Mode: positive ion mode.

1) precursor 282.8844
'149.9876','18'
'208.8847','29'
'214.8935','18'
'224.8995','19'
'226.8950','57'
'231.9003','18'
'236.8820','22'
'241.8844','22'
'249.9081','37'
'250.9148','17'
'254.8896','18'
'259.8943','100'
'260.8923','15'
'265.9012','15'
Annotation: Precursor loses CO to 254.8896, C2H2O3 to 208.8847. tR 10.3 min.

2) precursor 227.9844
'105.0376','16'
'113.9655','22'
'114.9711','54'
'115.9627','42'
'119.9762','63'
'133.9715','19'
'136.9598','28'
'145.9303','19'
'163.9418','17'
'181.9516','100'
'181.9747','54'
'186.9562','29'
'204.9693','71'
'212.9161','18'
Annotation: Reads as inorganic or metal-containing ion. A better scan would help confirm this. tR 10.5 min.

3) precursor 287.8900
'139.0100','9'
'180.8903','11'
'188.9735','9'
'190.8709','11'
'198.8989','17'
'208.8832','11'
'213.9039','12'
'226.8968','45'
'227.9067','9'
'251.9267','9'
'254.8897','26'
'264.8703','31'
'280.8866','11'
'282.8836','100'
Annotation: Reads as inorganic or metal-containing ion. A better scan would help confirm this. tR 10.5 min.

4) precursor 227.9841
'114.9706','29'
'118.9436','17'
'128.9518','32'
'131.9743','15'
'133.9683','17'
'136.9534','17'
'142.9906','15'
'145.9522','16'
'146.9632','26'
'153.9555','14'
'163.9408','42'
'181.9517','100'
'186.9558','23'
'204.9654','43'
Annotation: Reads as inorganic or metal-containing ion. A better scan would help confirm this. tR 10.5 min.

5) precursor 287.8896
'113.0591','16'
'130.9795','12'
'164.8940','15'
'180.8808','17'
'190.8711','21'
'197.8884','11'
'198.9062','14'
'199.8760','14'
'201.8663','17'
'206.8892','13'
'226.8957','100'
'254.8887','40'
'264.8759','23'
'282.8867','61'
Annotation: Reads as inorganic or metal-containing ion. A better scan would help confirm this. tR 10.5 min.

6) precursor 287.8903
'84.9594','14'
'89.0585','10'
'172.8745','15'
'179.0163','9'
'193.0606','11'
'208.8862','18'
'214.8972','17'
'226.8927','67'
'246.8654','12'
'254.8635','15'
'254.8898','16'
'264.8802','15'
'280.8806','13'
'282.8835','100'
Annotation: No confident match or formula. tR 10.5 min.

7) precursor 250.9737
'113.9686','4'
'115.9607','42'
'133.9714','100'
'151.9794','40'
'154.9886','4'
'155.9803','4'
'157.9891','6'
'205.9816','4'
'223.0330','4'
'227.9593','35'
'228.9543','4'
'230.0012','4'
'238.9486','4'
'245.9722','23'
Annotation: Reads as inorganic or metal-containing ion. tR 10.6 min.

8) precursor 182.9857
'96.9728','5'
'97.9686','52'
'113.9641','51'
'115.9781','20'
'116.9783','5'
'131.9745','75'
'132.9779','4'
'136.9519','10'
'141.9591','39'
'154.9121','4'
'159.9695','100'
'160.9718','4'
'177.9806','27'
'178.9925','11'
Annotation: Reads as inorganic or metal-containing ion. tR 10.6 min.

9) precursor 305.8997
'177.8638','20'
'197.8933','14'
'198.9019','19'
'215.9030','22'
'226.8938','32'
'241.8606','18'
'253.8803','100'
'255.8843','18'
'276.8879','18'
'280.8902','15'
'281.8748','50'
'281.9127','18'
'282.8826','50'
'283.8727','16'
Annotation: Reads as inorganic or metal-containing ion. A better scan would help confirm this. tR 10.6 min.

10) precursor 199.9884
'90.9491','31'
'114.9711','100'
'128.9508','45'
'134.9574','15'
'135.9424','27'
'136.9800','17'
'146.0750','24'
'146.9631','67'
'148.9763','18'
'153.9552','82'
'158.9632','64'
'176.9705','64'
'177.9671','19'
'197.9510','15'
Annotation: Reads as inorganic or metal-containing ion. tR 10.6 min.

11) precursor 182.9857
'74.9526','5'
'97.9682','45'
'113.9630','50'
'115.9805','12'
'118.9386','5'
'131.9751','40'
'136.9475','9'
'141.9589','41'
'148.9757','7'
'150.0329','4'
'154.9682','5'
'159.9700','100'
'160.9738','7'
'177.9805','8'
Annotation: Reads as inorganic or metal-containing ion. tR 10.6 min.

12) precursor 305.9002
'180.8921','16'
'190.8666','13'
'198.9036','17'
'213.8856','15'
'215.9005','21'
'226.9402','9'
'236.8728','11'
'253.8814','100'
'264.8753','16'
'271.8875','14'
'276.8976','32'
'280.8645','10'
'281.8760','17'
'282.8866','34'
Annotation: Reads as inorganic or metal-containing ion. A better scan would help confirm this. tR 10.6 min.

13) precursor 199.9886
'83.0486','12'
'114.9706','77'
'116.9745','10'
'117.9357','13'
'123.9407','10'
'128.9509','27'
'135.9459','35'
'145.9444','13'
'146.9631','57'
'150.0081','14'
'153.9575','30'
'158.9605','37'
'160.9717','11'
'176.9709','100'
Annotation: Reads as inorganic or metal-containing ion. tR 10.6 min.

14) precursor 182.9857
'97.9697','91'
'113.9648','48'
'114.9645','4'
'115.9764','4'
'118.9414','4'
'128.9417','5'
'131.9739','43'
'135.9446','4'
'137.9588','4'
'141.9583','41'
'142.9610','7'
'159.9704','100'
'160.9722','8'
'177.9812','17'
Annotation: Reads as inorganic or metal-containing ion. tR 10.6 min.

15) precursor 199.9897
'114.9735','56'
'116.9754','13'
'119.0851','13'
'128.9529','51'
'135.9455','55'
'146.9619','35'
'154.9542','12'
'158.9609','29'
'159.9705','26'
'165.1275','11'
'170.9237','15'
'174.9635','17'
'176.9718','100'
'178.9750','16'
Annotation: Reads as inorganic or metal-containing ion. tR 10.6 min.

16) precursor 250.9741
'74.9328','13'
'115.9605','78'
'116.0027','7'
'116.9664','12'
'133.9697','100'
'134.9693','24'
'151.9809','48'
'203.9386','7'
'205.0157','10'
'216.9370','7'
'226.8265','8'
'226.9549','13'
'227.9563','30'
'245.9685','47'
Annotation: Reads as inorganic or metal-containing ion. tR 10.6 min.

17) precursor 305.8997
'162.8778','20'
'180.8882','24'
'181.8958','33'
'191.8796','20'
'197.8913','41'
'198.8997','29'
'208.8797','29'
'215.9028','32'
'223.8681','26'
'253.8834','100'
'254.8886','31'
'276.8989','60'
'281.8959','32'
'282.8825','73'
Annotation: Reads as inorganic or metal-containing ion. A better scan would help confirm this. tR 10.6 min.

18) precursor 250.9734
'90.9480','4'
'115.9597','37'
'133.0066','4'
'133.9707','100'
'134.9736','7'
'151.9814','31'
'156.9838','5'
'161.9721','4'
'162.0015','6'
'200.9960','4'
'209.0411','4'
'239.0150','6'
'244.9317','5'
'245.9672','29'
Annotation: Reads as inorganic or metal-containing ion. tR 10.6 min.

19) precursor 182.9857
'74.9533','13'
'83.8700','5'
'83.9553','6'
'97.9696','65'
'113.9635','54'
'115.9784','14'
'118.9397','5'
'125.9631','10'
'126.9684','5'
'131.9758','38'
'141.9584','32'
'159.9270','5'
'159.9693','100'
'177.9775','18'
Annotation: Reads as inorganic or metal-containing ion. tR 10.6 min.

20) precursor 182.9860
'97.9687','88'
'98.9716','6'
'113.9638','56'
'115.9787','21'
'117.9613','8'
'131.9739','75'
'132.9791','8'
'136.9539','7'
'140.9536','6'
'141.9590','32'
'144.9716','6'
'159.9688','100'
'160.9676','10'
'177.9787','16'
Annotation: Reads as inorganic or metal-containing ion. tR 10.6 min.

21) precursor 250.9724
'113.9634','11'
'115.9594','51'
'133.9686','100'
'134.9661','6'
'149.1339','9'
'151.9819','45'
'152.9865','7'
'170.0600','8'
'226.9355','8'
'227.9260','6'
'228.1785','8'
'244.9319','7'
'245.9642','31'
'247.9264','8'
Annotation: Reads as inorganic or metal-containing ion. A better scan would help confirm this. tR 10.6 min.

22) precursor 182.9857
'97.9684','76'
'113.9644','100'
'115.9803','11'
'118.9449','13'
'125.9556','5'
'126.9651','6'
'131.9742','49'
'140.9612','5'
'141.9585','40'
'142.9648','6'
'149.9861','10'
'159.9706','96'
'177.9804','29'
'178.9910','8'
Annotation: Reads as inorganic or metal-containing ion. tR 10.7 min.

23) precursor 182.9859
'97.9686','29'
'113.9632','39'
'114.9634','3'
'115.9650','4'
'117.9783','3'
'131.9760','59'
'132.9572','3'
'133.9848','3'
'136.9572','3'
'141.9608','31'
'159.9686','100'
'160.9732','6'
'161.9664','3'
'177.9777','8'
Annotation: Reads as inorganic or metal-containing ion. tR 10.7 min.

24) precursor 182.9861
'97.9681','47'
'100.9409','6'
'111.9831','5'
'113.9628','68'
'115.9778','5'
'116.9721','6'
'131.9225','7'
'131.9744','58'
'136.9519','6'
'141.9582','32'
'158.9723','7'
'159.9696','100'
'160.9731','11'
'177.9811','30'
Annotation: Reads as inorganic or metal-containing ion. tR 10.7 min.

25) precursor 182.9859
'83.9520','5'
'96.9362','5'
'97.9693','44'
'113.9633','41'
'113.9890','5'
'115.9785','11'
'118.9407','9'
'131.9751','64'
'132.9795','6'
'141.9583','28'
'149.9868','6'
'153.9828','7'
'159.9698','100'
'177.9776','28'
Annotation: Reads as inorganic or metal-containing ion. tR 10.7 min.

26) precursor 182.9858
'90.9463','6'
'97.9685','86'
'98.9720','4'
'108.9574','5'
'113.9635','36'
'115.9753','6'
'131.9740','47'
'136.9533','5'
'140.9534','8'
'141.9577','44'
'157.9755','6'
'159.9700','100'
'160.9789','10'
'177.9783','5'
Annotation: Reads as inorganic or metal-containing ion. tR 10.7 min.

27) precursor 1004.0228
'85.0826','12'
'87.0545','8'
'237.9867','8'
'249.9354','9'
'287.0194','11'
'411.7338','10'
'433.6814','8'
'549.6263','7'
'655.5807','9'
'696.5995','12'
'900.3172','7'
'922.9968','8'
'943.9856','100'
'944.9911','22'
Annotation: Unknown. tR 10.7 min.

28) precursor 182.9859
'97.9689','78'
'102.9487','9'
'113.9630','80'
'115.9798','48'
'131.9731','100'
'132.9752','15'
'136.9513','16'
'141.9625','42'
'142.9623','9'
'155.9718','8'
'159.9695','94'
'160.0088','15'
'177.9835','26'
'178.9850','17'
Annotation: Reads as inorganic or metal-containing ion. tR 10.7 min.

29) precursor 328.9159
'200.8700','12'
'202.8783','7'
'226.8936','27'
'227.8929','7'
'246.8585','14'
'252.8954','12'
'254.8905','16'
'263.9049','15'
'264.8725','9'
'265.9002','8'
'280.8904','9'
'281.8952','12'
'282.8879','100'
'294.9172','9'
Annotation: Reads as inorganic or metal-containing ion. A better scan would help confirm this. tR 10.7 min.

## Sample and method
Sample origin: Homo sapiens
Instrument: maXis
Preparation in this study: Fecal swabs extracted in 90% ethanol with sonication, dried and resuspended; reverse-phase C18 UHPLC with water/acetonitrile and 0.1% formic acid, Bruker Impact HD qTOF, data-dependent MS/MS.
Material: feces (swab extract)
Extract: 90% ethanol
Dataset: AMG 500 09202016
Tags: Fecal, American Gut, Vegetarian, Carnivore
